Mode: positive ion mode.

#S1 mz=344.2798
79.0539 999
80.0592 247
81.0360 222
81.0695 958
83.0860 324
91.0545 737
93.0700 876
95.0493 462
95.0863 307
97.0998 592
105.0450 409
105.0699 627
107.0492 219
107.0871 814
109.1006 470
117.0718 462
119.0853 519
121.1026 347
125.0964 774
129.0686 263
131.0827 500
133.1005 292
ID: C19H38NO4+; most likely C19H34O4 as [M+NH4]+. No structure assigned. (p = 0.89). tR 3.6 min.
Peak formulas, by exact mass: 133.1005 = C10H13+ | 129.0686 = C10H9+ | 125.0964 = C8H13O+ | 121.1026 = C9H13+ | 119.0853 = C9H11+ | 109.1006 = C8H13+ | 107.0871 = C8H11+ | 107.0492 = C7H7O+ | 105.0699 = C8H9+ | 97.0998 = C7H13+ | 95.0863 = C7H11+ | 95.0493 = C6H7O+ | 93.0700 = C7H9+ | 91.0545 = C7H7+ | 83.0860 = C6H11+ | 81.0695 = C6H9+ | 79.0539 = C6H7+

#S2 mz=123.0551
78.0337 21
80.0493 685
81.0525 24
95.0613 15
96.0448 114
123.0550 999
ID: [M+H]+ of C6H6N2O, probably Nicotinamide, NC(=O)c1cccnc1. Class: Pyridines and derivatives. (p = 0.90). tR 3.5 min.
Peak formulas, by exact mass: 123.0550 = precursor | 96.0448 = C5H6NO+ | 80.0493 = C5H6N+
Chance of each structure for C6H6N2O [M+H]+: Nicotinamide, NC(=O)c1cccnc1: 90% | other: 10%

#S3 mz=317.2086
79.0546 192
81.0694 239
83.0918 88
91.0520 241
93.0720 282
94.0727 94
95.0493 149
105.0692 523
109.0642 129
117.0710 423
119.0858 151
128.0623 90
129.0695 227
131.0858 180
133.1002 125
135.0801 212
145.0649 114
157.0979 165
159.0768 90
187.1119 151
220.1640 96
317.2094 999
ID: Best ion formula, uncertain: C20H29O3+. (p = 0.68). tR 3.6 min.
Peak formulas, by exact mass: 317.2094 = precursor | 187.1119 = C13H15O+ | 145.0649 = C10H9O+ | 135.0801 = C9H11O+ | 133.1002 = C10H13+ | 131.0858 = C10H11+ | 129.0695 = C10H9+ | 119.0858 = C9H11+ | 117.0710 = C9H9+ | 109.0642 = C7H9O+ | 105.0692 = C8H9+ | 95.0493 = C6H7O+ | 81.0694 = C6H9+ | 79.0546 = C6H7+

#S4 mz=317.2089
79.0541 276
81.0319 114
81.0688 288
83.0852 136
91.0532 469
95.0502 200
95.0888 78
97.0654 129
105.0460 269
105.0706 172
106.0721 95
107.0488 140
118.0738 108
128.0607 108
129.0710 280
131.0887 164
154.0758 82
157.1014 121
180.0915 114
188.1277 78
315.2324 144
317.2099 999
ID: Small ions: 157.1014 C12H13+, 105.0706 C8H9+, 83.0852 C6H11+. Formula: undetermined. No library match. tR 3.7 min.

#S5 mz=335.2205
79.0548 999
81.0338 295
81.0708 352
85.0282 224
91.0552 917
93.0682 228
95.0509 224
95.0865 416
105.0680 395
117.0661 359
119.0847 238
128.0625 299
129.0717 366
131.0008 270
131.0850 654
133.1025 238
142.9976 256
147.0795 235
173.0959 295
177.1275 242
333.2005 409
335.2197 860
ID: C20H31O4+; most likely C20H30O4 as [M+H]+. No structure assigned. (p = 0.85). tR 3.6 min.
Peak formulas, by exact mass: 335.2197 = precursor | 177.1275 = C12H17O+ | 173.0959 = C12H13O+ | 147.0795 = C10H11O+ | 133.1025 = C10H13+ | 131.0850 = C10H11+ | 119.0847 = C9H11+ | 95.0865 = C7H11+ | 95.0509 = C6H7O+ | 91.0552 = C7H7+ | 85.0282 = C4H5O2+ | 81.0708 = C6H9+ | 81.0338 = C5H5O+ | 79.0548 = C6H7+
Chance of each structure for C20H32O5 [M+H-H2O]+: 15-keto Prostaglandin E1, CCCCCC(=O)C=CC1C(O)CC(=O)C1CCCCCCC(=O)O: 15% | other: 85%

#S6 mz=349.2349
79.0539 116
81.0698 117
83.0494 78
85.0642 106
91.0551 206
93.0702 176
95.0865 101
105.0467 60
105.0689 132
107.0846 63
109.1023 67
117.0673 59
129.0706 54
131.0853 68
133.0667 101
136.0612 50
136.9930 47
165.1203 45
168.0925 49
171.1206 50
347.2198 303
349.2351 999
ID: Best ion formula, uncertain: C21H33O4+. (p = 0.60). tR 3.8 min.
Peak formulas, by exact mass: 349.2351 = precursor | 131.0853 = C10H11+ | 129.0706 = C10H9+ | 109.1023 = C8H13+ | 107.0846 = C8H11+ | 105.0689 = C8H9+ | 95.0865 = C7H11+ | 93.0702 = C7H9+ | 91.0551 = C7H7+ | 85.0642 = C5H9O+ | 83.0494 = C5H7O+ | 81.0698 = C6H9+ | 79.0539 = C6H7+

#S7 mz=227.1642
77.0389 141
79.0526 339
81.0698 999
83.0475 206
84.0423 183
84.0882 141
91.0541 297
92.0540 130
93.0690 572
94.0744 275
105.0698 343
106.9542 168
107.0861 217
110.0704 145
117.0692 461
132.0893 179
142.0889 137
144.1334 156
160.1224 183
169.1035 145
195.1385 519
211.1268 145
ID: Best ion formula, uncertain: C13H23O3+. (p = 0.87). tR 3.7 min.
Peak formulas, by exact mass: 195.1385 = C12H19O2+ | 117.0692 = C9H9+ | 107.0861 = C8H11+ | 105.0698 = C8H9+ | 93.0690 = C7H9+ | 91.0541 = C7H7+ | 81.0698 = C6H9+ | 77.0389 = C6H5+
Chance of each structure for C13H22O3 [M+H]+: Methyl dihydrojasmonate, CCCCCC1C(=O)CCC1CC(=O)OC: 10% | other: 90%

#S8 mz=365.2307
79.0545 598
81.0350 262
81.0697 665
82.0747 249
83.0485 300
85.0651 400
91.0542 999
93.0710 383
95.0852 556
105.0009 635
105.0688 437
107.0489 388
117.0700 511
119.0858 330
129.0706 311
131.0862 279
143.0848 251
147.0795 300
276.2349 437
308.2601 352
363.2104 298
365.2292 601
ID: Best ion formula, uncertain: C21H33O5+. A better scan would help confirm this. (p = 0.89). tR 3.6 min.
Peak formulas, by exact mass: 365.2292 = precursor | 147.0795 = C10H11O+ | 143.0848 = C11H11+ | 131.0862 = C10H11+ | 129.0706 = C10H9+ | 119.0858 = C9H11+ | 117.0700 = C9H9+ | 107.0489 = C7H7O+ | 105.0688 = C8H9+ | 95.0852 = C7H11+ | 93.0710 = C7H9+ | 91.0542 = C7H7+ | 85.0651 = C5H9O+ | 83.0485 = C5H7O+ | 81.0697 = C6H9+ | 81.0350 = C5H5O+ | 79.0545 = C6H7+

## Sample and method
Sample origin: Mus musculus
Instrument: maXis
Study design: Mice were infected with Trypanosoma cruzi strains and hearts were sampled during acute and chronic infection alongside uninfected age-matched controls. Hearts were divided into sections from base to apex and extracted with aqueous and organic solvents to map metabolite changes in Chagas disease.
Material: heart tissue
Health: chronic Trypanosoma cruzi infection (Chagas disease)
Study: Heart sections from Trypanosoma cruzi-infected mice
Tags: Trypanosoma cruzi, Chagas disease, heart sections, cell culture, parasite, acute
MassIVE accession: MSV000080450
